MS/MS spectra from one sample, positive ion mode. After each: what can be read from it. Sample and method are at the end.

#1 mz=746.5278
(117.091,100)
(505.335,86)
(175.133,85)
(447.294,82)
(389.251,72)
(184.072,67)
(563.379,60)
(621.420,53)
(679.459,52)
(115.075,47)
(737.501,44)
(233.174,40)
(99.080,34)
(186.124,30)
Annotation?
Candidate ion formulas, none certain: C43H72NO9+, score 0.18. Retention time: 9.4 min.

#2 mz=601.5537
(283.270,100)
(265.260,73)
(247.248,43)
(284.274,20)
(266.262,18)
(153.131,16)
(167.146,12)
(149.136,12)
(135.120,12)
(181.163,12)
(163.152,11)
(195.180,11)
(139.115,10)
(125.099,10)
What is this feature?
No confident match or formula. Retention time: 7.2 min.

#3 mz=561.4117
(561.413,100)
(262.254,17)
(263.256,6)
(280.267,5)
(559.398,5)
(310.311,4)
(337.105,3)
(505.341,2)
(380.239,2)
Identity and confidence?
A weak lead: HexCer 23:2;O2, C29H53NO8, [M+NH4]+. (p = 0.56). Retention time: 10.0 min.
Assigned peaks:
  561.413 C29H57N2O8+ precursor
  310.311 C20H40NO+
  280.267 C18H34NO+
  262.254 C18H32N+

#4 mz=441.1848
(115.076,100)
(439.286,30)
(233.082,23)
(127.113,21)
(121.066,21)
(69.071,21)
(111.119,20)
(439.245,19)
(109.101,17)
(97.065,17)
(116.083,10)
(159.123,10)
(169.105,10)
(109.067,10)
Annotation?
By mass alone: 111.119 C8H15+, 109.067 C7H9O+, 69.071 C5H9+. Retention time: 4.0 min.

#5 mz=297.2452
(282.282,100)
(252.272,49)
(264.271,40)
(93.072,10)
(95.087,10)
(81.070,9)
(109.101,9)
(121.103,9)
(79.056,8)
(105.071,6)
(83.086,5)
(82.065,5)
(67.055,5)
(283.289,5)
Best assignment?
Best ion formula, uncertain: C18H33O3+. Some main peaks are unassigned, so the spectrum may be mixed. Retention time: 6.3 min.

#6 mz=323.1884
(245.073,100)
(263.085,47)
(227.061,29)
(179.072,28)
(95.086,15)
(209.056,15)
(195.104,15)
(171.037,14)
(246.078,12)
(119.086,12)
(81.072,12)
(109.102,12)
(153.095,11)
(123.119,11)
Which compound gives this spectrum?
By mass alone: 123.119 C9H15+, 109.102 C8H13+, 95.086 C7H11+, 81.072 C6H9+. Retention time: 5.8 min.

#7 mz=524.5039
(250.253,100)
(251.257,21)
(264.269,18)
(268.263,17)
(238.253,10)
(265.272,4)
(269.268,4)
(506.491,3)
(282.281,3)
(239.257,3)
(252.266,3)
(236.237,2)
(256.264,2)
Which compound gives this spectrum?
Ion C33H66NO3+, likely [M+H]+ of C33H65NO3; structure open. Class: Sphingolipids. A better scan would help confirm this. (p = 0.93). Retention time: 10.5 min.
Assigned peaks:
  268.263 C17H34NO+
  264.269 C18H34N+
  250.253 C17H32N+
  238.253 C16H32N+

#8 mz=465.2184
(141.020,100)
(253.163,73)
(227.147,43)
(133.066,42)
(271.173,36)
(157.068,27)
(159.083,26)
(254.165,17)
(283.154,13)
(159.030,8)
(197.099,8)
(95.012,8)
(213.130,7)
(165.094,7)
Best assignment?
[M+H]+ of C24H32O9; probably 16-Glucuronide-estriol, CC12CCC3c4ccc(O)cc4CCC3C1CC(OC1OC(C(=O)O)C(O)C(O)C1O)C2O or a near isomer. (p = 0.89). Retention time: 3.6 min.
Candidates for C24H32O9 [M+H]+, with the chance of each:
  16-Glucuronide-estriol, CC12CCC3c4ccc(O)cc4CCC3C1CC(OC1OC(C(=O)O)C(O)C(O)C1O)C2O (24%)
  16alpha,17alpha-estriol 17-O-(beta-glucuronate), CC12CCC3c4ccc(O)cc4CCC3C1CC(O)C2OC1OC(C(=O)O)C(O)C(O)C1O (23%)
  estriol 3-glucuronide, CC12CCC3c4ccc(OC5OC(C(=O)O)C(O)C(O)C5O)cc4CCC3C1CC(O)C2O (11%)
  CC12CCC3c4ccc(O)cc4CCC3C1CCC2(O)OC1OC(C(=O)O)C(O)C(O)C1O (6%)
  something else (36%)
Assigned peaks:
  283.154 C15H23O5+
  271.173 C18H23O2+
  253.163 C18H21O+
  227.147 C16H19O+
  213.130 C15H17O+
  197.099 C14H13O+
  165.094 C10H13O2+
  159.083 C11H11O+
  159.030 C6H7O5+
  141.020 C6H5O4+
  133.066 C9H9O+
  95.012 C5H3O2+

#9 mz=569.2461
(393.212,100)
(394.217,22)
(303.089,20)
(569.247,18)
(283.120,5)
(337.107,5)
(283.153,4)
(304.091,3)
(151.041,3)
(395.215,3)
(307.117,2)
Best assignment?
Ion C22H42NaO15+, likely [M+Na]+ of C22H42O15; structure open. (p = 0.80). Retention time: 2.8 min.
Candidates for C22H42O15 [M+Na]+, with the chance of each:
  O=C(O)C1OC(OCCOCCOCCOCCOCCOCCOCCOCCO)C(O)C(O)C1O (in silico) (15%)
  something else (85%)
Assigned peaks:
  569.247 C22H42NaO15+ precursor
  303.089 C16H15O6+

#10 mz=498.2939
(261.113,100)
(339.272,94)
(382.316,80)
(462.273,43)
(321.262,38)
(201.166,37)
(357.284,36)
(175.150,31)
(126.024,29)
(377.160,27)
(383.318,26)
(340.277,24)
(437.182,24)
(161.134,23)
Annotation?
Ion formula C26H44NO6S+; adduct and structure open. Class: Steroids and steroid derivatives. A better scan would help confirm this. (p = 0.92). Retention time: 4.8 min.
Assigned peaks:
  462.273 C26H40NO4S+
  382.316 C23H44NOS+
  261.113 C15H17O4+
  175.150 C13H19+
  161.134 C12H17+
  126.024 C2H8NO3S+

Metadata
Organism: Homo sapiens
Instrument: maXis
Preparation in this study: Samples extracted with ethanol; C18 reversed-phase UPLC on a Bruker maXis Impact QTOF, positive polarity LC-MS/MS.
Material: feces
Method: C18 RP-UPLC maXis Impact positive mode
Clinical group: healthy late preterm infant
MassIVE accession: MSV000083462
